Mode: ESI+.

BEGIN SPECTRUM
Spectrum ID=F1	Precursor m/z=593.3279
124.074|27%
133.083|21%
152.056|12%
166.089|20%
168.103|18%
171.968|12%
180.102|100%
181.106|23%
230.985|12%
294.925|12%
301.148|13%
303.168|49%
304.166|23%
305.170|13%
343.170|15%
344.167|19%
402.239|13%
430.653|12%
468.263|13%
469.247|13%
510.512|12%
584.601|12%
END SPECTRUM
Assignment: Best ion formula, uncertain: C33H45N4O6+. Estimated probability 0.56. Eluted at 7.0 min.
Assigned peaks: m/z 468.263 C30H34N3O2+ loss of C3H11NO4; m/z 343.170 C24H23O2+; m/z 305.170 C13H25N2O6+; m/z 303.168 C17H23N2O3+; m/z 301.148 C12H21N4O5+; m/z 180.102 C10H14NO2+; m/z 152.056 C4H10NO5+; m/z 124.074 C7H10NO+
Structure candidates for C33H44N4O6 [M+H]+, most likely first: 46% Urobilinogen, CCC1=C(C)C(Cc2[nH]c(Cc3[nH]c(CC4NC(=O)C(C)=C4CC)c(C)c3CCC(=O)O)c(CCC(=O)O)c2C)NC1=O; 54% other

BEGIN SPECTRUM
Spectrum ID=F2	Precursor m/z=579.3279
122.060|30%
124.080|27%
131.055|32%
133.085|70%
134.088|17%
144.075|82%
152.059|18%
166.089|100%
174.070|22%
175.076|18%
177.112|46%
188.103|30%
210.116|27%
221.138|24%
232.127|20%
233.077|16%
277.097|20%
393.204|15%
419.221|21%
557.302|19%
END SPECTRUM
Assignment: By mass alone: 144.075 C5H10N3O2+, 122.060 C7H8NO+. No confident formula. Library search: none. Eluted at 5.4 min.

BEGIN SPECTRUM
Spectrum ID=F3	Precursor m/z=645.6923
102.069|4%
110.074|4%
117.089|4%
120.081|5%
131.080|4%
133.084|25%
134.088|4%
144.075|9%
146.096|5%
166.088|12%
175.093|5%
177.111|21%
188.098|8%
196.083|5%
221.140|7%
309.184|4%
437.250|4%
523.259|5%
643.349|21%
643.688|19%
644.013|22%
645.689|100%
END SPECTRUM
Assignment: By mass alone: 144.075 C5H10N3O2+, 131.080 C5H11N2O2+, 120.081 C8H10N+. No confident formula. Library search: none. Eluted at 5.6 min.

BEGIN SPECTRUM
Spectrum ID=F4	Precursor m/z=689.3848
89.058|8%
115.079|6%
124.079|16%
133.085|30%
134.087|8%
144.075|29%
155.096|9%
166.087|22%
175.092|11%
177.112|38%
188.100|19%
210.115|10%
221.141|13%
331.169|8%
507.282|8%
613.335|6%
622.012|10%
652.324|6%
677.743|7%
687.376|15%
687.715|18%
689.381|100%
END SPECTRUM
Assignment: By mass alone: 144.075 C5H10N3O2+, 89.058 C4H9O2+. No confident formula. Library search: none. Eluted at 5.7 min.

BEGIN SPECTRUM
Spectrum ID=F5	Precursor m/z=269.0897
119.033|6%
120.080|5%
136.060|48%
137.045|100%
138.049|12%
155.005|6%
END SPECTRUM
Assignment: Likely Inosine, O=c1nc[nH]c2c1ncn2C1OC(CO)C(O)C1O (C10H12N4O5, [M+H]+). Class: Purine nucleosides. Estimated probability 0.85. Eluted at 0.5 min.
Assigned peaks: m/z 137.045 C5H5N4O+ (piece *n1cnc2c(=O)nc[nH]c21); m/z 136.060 C4H10NO4+ loss of C6H3N3O; m/z 120.080 C8H10N+ loss of C2H3N3O5; m/z 119.033 C4H7O4+ loss of C6H6N4O
Structure candidates for C10H12N4O5 [M+H]+, most likely first: 85% Inosine, O=c1nc[nH]c2c1ncn2C1OC(CO)C(O)C1O; 15% other

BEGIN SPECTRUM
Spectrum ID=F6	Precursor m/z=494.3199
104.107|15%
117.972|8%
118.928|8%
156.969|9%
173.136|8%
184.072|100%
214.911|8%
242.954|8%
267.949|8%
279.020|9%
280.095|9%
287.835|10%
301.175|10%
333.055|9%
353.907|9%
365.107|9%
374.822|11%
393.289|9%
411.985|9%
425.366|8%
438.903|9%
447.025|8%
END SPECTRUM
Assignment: Tentatively the lipid LPC 16:1 (C24H48NO7P, [M+H]+). Estimated probability 0.56. Eluted at 8.1 min.
Assigned peaks: m/z 301.175 C12H30O6P+ loss of C12H19NO; m/z 280.095 C10H19NO6P+; m/z 184.072 C5H15NO4P+; m/z 104.107 C5H14NO+

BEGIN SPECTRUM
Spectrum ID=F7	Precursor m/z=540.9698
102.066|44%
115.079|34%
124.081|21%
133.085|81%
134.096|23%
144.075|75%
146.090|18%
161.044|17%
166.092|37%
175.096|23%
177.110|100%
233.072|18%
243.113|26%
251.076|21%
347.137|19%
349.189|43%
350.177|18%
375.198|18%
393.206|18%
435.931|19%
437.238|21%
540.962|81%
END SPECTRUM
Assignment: By mass alone: 144.075 C5H10N3O2+, 134.096 C9H12N+. No confident formula. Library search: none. Eluted at 5.4 min.

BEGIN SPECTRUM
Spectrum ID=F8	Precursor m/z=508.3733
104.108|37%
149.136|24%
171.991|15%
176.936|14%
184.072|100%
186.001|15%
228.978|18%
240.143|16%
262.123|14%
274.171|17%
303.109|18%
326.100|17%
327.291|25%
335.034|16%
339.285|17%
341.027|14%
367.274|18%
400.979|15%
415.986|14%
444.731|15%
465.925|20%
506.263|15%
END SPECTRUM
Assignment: Best ion formula, uncertain: C26H55NO6P+. Much of the strong signal is not assigned to this ion. Eluted at 9.2 min.

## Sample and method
Species: Homo sapiens
Instrument: maXis
Study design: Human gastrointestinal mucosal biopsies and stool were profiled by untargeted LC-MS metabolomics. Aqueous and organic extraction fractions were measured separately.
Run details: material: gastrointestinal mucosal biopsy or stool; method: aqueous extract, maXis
Title: Human dataset
